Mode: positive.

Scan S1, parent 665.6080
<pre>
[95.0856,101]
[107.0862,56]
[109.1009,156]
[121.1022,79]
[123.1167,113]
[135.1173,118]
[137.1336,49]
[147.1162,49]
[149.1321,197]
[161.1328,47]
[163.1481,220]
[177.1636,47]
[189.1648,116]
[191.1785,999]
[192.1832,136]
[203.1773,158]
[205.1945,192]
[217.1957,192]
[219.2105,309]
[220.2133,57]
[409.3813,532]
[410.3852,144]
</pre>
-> By mass alone: 135.1173 C10H15+, 121.1022 C9H13+, 107.0862 C8H11+. Eluted at 18.1 min.

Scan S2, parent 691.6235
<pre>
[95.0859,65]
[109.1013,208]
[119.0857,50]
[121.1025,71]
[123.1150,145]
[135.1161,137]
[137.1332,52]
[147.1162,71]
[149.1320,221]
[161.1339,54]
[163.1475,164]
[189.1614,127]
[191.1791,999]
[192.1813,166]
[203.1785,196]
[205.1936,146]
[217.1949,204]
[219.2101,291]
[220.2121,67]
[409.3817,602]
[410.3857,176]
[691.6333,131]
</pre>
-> By mass alone: 137.1332 C10H17+, 121.1025 C9H13+, 95.0859 C7H11+. Eluted at 18.2 min.

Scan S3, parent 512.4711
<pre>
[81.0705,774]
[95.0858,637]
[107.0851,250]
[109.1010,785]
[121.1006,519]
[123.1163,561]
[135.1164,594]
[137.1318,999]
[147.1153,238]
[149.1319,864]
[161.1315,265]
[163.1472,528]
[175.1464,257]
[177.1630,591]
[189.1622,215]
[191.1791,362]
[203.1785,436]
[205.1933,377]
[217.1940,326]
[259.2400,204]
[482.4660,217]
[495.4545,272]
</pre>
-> By mass alone: 95.0858 C7H11+, 81.0705 C6H9+. Formula candidates: C31H62NO4+ 0.40. Eluted at 18.2 min.

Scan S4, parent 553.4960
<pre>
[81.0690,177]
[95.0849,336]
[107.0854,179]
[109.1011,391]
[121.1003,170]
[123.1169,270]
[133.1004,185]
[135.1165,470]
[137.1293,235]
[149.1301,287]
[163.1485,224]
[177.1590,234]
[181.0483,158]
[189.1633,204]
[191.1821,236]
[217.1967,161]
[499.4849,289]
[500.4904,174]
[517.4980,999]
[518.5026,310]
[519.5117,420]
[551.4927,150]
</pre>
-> Losses from the precursor: H2S to 519.5117. By mass alone: 163.1485 C12H19+. Eluted at 18.2 min.

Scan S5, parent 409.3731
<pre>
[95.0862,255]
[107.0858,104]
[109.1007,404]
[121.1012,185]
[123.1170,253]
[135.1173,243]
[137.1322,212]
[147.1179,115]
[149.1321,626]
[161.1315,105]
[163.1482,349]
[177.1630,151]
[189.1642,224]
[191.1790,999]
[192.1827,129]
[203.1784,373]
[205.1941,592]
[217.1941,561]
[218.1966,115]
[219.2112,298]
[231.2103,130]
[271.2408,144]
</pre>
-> By mass alone: 135.1173 C10H15+, 95.0862 C7H11+. Eluted at 18.3 min.

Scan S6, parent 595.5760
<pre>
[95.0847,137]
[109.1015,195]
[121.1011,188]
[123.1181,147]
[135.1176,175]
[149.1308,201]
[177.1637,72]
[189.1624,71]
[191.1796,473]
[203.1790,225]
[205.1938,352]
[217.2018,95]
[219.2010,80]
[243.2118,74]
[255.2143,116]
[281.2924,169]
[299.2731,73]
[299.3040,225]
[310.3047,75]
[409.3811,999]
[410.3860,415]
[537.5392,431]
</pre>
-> Formula candidates: C37H75N2O3+ 0.52. The first would be C37H74N2O3 as [M+H]+. Assuming C37H75N2O3+: peaks explained: 537.5392 C34H69N2O2+, 409.3811 C25H49N2O2+, 191.1796 C14H23+. Eluted at 18.4 min.

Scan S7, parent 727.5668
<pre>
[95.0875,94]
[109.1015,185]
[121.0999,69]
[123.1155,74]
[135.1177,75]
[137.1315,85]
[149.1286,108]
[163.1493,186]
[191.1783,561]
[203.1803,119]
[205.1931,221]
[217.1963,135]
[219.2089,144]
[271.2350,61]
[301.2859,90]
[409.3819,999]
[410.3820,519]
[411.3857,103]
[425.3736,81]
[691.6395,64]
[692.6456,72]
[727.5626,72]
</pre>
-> By mass alone: 163.1493 C12H19+, 135.1177 C10H15+, 109.1015 C8H13+. Eluted at 18.6 min.

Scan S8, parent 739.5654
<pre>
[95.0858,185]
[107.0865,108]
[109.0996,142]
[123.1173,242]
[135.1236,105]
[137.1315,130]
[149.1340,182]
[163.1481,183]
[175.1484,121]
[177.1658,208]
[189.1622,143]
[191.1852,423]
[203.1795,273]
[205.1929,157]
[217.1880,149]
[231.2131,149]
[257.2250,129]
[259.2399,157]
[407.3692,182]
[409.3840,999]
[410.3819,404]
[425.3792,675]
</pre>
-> By mass alone: 149.1340 C11H17+, 123.1173 C9H15+, 107.0865 C8H11+, 95.0858 C7H11+. Eluted at 18.8 min.

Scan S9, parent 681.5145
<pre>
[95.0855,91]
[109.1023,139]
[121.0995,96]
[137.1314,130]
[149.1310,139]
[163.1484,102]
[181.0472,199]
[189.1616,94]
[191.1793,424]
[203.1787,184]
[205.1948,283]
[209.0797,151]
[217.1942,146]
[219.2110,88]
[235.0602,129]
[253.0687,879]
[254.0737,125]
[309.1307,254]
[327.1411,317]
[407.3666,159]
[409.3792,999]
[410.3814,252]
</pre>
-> By mass alone: 163.1484 C12H19+, 109.1023 C8H13+. Eluted at 18.9 min.

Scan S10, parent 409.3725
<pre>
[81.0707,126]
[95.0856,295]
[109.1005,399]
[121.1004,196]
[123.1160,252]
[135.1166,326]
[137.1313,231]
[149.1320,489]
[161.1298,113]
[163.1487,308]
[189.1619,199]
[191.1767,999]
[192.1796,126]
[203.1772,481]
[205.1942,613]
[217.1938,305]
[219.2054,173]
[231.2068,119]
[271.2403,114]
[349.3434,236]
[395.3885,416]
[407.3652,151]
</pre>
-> By mass alone: 163.1487 C12H19+, 81.0707 C6H9+. Eluted at 19.0 min.

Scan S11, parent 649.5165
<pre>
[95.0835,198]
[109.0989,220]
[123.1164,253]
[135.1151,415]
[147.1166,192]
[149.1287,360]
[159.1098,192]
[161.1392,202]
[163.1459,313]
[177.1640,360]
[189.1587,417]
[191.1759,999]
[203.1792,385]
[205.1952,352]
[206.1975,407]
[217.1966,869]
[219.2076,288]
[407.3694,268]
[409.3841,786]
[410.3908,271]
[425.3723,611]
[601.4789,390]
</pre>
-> By mass alone: 161.1392 C6H17N4O+. Eluted at 19.3 min.

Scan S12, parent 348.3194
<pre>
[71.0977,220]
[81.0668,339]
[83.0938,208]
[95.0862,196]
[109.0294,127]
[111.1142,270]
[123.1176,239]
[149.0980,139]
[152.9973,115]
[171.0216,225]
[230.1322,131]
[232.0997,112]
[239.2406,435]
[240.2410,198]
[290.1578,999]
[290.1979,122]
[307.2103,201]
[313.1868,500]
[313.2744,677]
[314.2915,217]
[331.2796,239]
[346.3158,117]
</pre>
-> By mass alone: 123.1176 C9H15+, 95.0862 C7H11+. Eluted at 19.3 min.

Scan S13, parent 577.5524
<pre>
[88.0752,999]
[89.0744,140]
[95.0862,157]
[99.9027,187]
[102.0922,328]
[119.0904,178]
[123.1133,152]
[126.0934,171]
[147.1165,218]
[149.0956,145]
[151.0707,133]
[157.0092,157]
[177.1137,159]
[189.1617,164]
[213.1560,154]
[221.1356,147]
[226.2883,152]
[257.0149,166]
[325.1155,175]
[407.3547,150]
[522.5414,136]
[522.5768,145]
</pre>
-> By mass alone: 95.0862 C7H11+, 88.0752 C4H10NO+. Eluted at 19.4 min.

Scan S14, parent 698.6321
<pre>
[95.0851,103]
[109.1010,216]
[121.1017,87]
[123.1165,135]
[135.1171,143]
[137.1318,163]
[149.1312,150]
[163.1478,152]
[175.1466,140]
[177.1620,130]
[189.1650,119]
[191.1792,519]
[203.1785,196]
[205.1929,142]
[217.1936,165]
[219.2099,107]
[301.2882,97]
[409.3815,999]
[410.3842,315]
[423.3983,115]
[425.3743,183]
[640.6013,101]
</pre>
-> By mass alone: 135.1171 C10H15+, 121.1017 C9H13+. Eluted at 19.5 min.

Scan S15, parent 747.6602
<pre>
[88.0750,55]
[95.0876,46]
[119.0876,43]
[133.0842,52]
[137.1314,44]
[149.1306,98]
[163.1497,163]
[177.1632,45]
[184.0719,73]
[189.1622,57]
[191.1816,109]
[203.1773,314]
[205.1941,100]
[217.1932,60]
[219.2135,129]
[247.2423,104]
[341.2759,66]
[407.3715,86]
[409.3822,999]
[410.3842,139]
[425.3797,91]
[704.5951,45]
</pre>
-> By mass alone: 163.1497 C12H19+, 88.0750 C4H10NO+. Eluted at 19.5 min.

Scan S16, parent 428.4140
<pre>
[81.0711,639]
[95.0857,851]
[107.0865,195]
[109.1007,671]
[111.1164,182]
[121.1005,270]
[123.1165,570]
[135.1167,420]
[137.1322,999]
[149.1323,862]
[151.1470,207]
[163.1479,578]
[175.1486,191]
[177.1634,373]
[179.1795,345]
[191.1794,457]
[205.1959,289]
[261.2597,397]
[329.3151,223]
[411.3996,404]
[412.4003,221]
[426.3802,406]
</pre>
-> By mass alone: 111.1164 C8H15+, 107.0865 C8H11+, 81.0711 C6H9+. Formula candidates: C26H54NO3+ 0.23. Eluted at 19.9 min.

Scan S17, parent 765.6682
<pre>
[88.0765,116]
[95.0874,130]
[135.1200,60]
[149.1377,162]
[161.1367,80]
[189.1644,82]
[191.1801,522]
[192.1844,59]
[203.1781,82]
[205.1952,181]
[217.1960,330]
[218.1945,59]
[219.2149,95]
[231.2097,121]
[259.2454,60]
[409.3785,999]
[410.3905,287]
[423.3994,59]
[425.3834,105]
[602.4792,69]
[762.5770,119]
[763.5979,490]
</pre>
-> By mass alone: 149.1377 C5H17N4O+, 88.0765 C4H10NO+. Eluted at 19.9 min.

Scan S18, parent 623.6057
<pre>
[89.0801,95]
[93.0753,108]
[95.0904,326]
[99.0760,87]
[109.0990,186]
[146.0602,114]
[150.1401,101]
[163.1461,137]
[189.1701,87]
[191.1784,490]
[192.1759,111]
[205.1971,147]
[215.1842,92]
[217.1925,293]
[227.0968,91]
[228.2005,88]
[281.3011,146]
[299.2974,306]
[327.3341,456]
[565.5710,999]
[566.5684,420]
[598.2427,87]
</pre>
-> Formula candidates: C39H79N2O3+ 0.09. Eluted at 20.0 min.

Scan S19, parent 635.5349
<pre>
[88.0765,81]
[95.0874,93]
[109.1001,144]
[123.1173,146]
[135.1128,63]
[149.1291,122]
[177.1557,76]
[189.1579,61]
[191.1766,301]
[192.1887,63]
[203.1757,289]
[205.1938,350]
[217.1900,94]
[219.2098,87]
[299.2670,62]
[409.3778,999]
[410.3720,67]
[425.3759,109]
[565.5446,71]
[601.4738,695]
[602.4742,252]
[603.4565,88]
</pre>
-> By mass alone: 123.1173 C9H15+, 88.0765 C4H10NO+. Eluted at 20.0 min.

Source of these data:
Source given for the study: eudicotyledons
Instrument: Maxis II q-TOF
Preparation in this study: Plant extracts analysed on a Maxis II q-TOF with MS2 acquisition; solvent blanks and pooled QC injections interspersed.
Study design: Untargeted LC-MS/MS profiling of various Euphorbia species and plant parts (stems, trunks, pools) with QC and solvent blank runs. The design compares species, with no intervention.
Material: stem
Dataset: Various plant parts
Keywords: Euphorbia, LC-MS
